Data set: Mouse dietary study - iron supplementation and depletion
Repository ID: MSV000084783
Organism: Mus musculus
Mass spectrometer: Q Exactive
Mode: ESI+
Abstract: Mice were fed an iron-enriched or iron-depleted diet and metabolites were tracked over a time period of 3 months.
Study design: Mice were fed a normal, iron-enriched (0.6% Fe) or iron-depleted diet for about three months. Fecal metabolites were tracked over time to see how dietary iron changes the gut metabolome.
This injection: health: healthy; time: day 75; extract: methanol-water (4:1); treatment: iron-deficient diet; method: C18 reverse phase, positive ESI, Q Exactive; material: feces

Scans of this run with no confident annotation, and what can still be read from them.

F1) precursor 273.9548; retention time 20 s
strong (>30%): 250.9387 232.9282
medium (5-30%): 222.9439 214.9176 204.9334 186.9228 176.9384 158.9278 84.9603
Reads as inorganic or metal-containing ion.

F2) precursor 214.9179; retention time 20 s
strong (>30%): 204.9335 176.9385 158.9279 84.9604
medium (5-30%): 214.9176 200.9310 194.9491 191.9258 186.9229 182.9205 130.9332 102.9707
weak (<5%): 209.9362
Reads as inorganic or metal-containing ion.

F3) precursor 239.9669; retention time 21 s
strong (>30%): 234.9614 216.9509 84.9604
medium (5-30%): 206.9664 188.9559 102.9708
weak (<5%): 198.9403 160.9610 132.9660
Reads as inorganic or metal-containing ion.

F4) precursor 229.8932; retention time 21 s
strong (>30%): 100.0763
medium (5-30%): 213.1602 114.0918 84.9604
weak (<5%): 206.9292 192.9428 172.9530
Reads as inorganic or metal-containing ion.

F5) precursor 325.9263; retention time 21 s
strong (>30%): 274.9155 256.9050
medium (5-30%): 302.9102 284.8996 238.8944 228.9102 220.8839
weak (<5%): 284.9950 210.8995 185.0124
Reads as inorganic or metal-containing ion.

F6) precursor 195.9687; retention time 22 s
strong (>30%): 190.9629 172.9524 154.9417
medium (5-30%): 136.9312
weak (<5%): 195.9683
Reads as inorganic or metal-containing ion.

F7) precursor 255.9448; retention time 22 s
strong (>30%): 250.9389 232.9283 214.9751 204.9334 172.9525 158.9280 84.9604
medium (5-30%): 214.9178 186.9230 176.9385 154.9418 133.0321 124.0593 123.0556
Reads as inorganic or metal-containing ion.

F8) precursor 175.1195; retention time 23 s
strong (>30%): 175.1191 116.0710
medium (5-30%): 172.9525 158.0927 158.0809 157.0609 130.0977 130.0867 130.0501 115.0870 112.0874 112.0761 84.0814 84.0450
Likely Arginine, NC(N)=NCCCC(N)C(=O)O (C6H14N4O2, [M+H]+). Class: Carboxylic acids and derivatives.
Candidates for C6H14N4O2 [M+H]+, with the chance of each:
- Arginine, NC(N)=NCCCC(N)C(=O)O (74%)
- something else (26%)
Annotated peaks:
- 84.0450: C4H6NO+ (C2H9N3O lost)
- 84.0814: C5H10N+ (CH5N3O2 lost)
- 112.0874: C5H10N3+ (CH5NO2 lost)
- 115.0870: C5H11N2O+ (CH4N2O lost)
- 116.0710: C5H10NO2+ (piece *CCCC(N)C(=O)O)
- 130.0977: C5H12N3O+ (CH3NO lost)
- 158.0927: C6H12N3O2+ (NH3 lost)
- 175.1191: C6H15N4O2+ precursor

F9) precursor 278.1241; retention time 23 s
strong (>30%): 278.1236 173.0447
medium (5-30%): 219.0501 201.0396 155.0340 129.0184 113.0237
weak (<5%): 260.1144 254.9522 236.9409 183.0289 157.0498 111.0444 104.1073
[M]+ of C11H20NO7; best candidate, uncertain: C[N+](C)(C)CCOC(=O)CC(O)(CC(=O)O)C(=O)O.
Candidates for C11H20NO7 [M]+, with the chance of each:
- C[N+](C)(C)CCOC(=O)CC(O)(CC(=O)O)C(=O)O (59%)
- C[N+](C)(C)CCOC(=O)C(O)(CC(=O)O)CC(=O)O (12%)
- C[N+](C)(C)CCOC(=O)CC(C(=O)O)C(O)C(=O)O (6%)
- something else (23%)
Annotated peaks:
- 104.1073: C5H14NO+ (C6H6O6 lost)
- 111.0444: C6H7O2+ (C5H13NO5 lost)
- 113.0237: C5H5O3+ (C6H15NO4 lost)
- 129.0184: C5H5O4+ (C6H15NO3 lost)
- 157.0498: C7H9O4+ (C4H11NO3 lost)
- 173.0447: C7H9O5+ (C4H11NO2 lost)
- 183.0289: C8H7O5+ (C3H13NO2 lost)
- 201.0396: C8H9O6+ (C3H11NO lost)
- 219.0501: C8H11O7+ (C3H9N lost)
- 260.1144: C11H18NO6+ (H2O lost)
- 278.1236: C11H20NO7+ precursor

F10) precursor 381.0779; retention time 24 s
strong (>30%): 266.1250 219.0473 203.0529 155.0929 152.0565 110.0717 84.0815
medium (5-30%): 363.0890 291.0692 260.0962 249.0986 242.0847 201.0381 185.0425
Small ions: 155.0929 C6H11N4O+, 110.0717 C5H8N3+, 84.0815 C5H10N+. Commonly read as 110.0717 (histidine immonium), 84.0815 (lysine or pipecolate immonium), though other structures fit. No formula scored well. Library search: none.

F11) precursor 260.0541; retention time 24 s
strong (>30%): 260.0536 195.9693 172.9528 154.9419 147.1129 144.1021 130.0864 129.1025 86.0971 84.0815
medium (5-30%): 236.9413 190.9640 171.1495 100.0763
Ion formula probably C6H15NO8P+. This spectrum alone may not be enough to confirm it. Some main peaks are unassigned, so the spectrum may be mixed.

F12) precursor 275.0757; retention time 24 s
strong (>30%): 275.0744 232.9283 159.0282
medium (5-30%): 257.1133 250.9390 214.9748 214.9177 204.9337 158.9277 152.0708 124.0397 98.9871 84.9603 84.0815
Composition C10H12N4NaO4+; not identified further. A better scan would help confirm this.

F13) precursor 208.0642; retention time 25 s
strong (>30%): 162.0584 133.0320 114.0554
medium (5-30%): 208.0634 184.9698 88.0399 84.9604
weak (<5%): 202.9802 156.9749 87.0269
Likely 2-(carboxymethylamino)-4-methylsulfanylbutanoic acid, CSCCC(NCC(=O)O)C(=O)O (C7H13NO4S, [M+H]+). Class: Carboxylic acids and derivatives.
Candidates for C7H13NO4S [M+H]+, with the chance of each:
- 2-(carboxymethylamino)-4-methylsulfanylbutanoic acid, CSCCC(NCC(=O)O)C(=O)O (74%)
- something else (26%)
Annotated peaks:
- 87.0269: C4H7S+ (C3H7NO4 lost)
- 88.0399: C3H6NO2+ (C4H8O2S lost)
- 114.0554: C5H8NO2+ (C2H6O2S lost)
- 133.0320: C5H9O2S+ (piece *C(CCSC)C(=O)O)
- 162.0584: C6H12NO2S+ (CH2O2 lost)
- 208.0634: C7H14NO4S+ precursor

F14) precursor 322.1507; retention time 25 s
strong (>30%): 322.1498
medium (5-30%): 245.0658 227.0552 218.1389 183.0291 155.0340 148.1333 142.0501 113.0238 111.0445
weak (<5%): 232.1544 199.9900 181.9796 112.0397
Ion formula probably C13H24NO8+. A better scan would help confirm this.
Annotated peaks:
- 111.0445: C6H7O2+
- 112.0397: C5H6NO2+
- 113.0238: C5H5O3+
- 142.0501: C6H8NO3+ (C7H16O5 lost)
- 148.1333: C7H18NO2+ (C6H6O6 lost)
- 155.0340: C7H7O4+ (C6H17NO4 lost)
- 218.1389: C10H20NO4+ (C3H4O4 lost)
- 227.0552: C10H11O6+ (C3H13NO2 lost)
- 232.1544: C11H22NO4+ (C2H2O4 lost)
- 245.0658: C10H13O7+ (C3H11NO lost)
- 322.1498: C13H24NO8+ precursor

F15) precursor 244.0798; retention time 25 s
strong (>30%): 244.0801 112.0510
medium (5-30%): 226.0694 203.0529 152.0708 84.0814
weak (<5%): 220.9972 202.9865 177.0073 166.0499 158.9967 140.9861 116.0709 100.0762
Likely formula C8H15NO6 ([M+Na]+, ion C8H15NNaO6+).

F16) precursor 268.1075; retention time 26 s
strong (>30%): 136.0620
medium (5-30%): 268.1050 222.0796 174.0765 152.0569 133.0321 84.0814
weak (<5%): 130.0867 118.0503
Small ions: 136.0620 C5H6N5+, 84.0814 C5H10N+. Commonly read as 136.0620 (protonated adenine), though other structures fit. No formula scored well. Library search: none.

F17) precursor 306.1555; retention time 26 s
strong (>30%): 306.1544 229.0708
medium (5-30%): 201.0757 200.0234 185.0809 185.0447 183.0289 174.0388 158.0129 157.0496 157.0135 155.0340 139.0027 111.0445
Ion formula probably C13H24NO7+. A better scan would help confirm this.
Annotated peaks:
- 111.0445: C6H7O2+ (C7H17NO5 lost)
- 155.0340: C7H7O4+ (C6H17NO3 lost)
- 157.0135: C6H5O5+ (C7H19NO2 lost)
- 157.0496: C7H9O4+ (C6H15NO3 lost)
- 185.0809: C9H13O4+ (C4H11NO3 lost)
- 201.0757: C9H13O5+ (C4H11NO2 lost)
- 229.0708: C10H13O6+ (C3H11NO lost)
- 306.1544: C13H24NO7+ precursor

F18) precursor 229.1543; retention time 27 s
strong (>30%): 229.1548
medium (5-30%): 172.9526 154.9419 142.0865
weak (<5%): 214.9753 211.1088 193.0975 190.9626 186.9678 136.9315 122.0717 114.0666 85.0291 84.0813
Composition C11H21N2O3+; not identified further. A better scan would help confirm this.

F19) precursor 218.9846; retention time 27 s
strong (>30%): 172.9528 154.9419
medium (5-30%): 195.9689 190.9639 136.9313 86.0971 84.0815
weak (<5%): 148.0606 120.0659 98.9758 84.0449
Reads as inorganic or metal-containing ion.

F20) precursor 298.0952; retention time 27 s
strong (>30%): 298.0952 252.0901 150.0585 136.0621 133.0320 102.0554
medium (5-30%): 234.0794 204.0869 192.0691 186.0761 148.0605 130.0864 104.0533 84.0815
Losses from the precursor: CH2O2 to 252.0901, CH2O2 + H2O to 234.0794. Small ions: 136.0621 C5H6N5+, 130.0864 C6H12NO2+, 102.0554 C4H8NO2+, 84.0815 C5H10N+. Commonly read as 136.0621 (protonated adenine), 84.0815 (lysine or pipecolate immonium), though other structures fit. Ranked ion formulas (unconfirmed): C10H20NO7S+, score 0.48. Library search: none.

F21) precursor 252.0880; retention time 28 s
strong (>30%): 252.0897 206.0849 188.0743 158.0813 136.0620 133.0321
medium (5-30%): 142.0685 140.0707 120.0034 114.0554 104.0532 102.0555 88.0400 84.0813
Small ions: 158.0813 C7H12NO3+, 140.0707 C7H10NO2+, 114.0554 C5H8NO2+, 102.0555 C4H8NO2+, 88.0400 C3H6NO2+, 84.0813 C5H10N+. No formula scored well. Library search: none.

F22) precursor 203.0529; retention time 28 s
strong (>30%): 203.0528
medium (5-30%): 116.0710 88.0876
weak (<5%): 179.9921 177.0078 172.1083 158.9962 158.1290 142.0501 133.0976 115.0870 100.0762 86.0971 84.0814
No formula scored well. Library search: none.

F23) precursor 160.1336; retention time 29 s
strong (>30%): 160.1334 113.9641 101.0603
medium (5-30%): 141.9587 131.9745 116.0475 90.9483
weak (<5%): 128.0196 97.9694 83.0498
Ion formula probably C8H18NO2+.

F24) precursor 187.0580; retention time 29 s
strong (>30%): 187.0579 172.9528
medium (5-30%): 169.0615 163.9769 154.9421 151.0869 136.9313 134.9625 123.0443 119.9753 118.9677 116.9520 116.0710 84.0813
No formula scored well. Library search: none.

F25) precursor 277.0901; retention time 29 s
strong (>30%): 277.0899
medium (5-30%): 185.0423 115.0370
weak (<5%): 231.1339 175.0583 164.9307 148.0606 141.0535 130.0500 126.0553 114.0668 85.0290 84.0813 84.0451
Losses from the precursor: C6H10O5 to 115.0370. Small ions: 130.0500 C5H8NO3+, 126.0553 C6H8NO2+, 114.0668 C4H8N3O+, 84.0813 C5H10N+, 84.0451 C4H6NO+. No formula scored well. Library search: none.

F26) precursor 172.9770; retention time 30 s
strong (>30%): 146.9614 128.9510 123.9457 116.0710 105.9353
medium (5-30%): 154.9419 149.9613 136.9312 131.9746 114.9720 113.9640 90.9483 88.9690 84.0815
Reads as inorganic or metal-containing ion.

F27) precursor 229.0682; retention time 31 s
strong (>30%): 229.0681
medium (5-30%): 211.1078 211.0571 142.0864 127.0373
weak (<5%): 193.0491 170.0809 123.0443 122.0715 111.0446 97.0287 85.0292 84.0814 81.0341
Losses from the precursor: H2O to 211.0571. Small ions: 122.0715 C6H8N3+, 85.0292 C4H5O2+. No formula scored well. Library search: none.

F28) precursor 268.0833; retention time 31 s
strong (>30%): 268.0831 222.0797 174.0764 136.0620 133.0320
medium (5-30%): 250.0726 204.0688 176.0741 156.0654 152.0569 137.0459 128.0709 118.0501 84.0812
Small ions: 136.0620 C5H6N5+, 128.0709 C6H10NO2+, 118.0501 C4H8NO3+, 84.0812 C5H10N+. Commonly read as 136.0620 (protonated adenine), though other structures fit. No formula scored well. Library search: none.

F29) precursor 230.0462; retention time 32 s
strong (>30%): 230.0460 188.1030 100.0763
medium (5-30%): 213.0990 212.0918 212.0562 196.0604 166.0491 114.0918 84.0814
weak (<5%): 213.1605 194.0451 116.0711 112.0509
[M+Na]+ of C7H13NO4S; best candidate, uncertain: 2-(carboxymethylamino)-4-methylsulfanylbutanoic acid, CSCCC(NCC(=O)O)C(=O)O. Class: Carboxylic acids and derivatives. This ion alone may not settle the call.
Annotated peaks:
- 84.0814: C5H10N+ (C2H3NaO4S lost)
- 100.0763: C5H10NO+ (C2H3NaO3S lost)
- 114.0918: C6H12NO+ (CHNaO3S lost)
- 116.0711: C5H10NO2+ (C2H3NaO2S lost)
- 230.0460: C7H13NNaO4S+ precursor
